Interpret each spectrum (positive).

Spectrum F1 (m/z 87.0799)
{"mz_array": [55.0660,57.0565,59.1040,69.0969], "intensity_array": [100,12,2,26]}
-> Best ion formula, uncertain: C5H11O+. This scan alone may not settle the call. Some main peaks are unassigned, so the spectrum may be mixed. RT = 13.6 min

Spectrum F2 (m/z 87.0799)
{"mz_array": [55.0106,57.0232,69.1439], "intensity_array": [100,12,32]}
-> Ion formula C5H11O+; adduct and structure open. This scan alone may not settle the call. Some main peaks are unassigned, so the spectrum may be mixed. RT = 13.7 min

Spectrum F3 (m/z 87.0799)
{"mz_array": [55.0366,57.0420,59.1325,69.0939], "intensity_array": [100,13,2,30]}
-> Ion formula C5H11O+; adduct and structure open. This scan alone may not settle the call. Some main peaks are unassigned, so the spectrum may be mixed. RT = 13.7 min

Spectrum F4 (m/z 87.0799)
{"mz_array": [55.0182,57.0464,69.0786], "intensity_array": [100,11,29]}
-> Ion formula C5H11O+; adduct and structure open. This scan alone may not settle the call. Some main peaks are unassigned, so the spectrum may be mixed. RT = 13.7 min

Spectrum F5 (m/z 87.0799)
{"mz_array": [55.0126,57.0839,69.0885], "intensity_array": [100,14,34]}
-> Ion formula C5H11O+; adduct and structure open. This scan alone may not settle the call. Some main peaks are unassigned, so the spectrum may be mixed. RT = 13.7 min

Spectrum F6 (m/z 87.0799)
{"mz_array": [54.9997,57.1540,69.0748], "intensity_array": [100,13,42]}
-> Best ion formula, uncertain: C5H11O+. This scan alone may not settle the call. Some main peaks are unassigned, so the spectrum may be mixed. RT = 13.8 min

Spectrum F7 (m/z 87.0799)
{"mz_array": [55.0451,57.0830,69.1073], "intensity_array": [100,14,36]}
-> Best ion formula, uncertain: C5H11O+. This scan alone may not settle the call. Some main peaks are unassigned, so the spectrum may be mixed. RT = 13.8 min

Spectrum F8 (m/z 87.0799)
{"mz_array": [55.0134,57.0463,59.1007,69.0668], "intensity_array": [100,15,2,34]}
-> Ion formula C5H11O+; adduct and structure open. This scan alone may not settle the call. Some main peaks are unassigned, so the spectrum may be mixed. RT = 13.8 min

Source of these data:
MS platform: LTQ Orbitrap Velos (Thermo Scientific)
Run type: pooled QC
Data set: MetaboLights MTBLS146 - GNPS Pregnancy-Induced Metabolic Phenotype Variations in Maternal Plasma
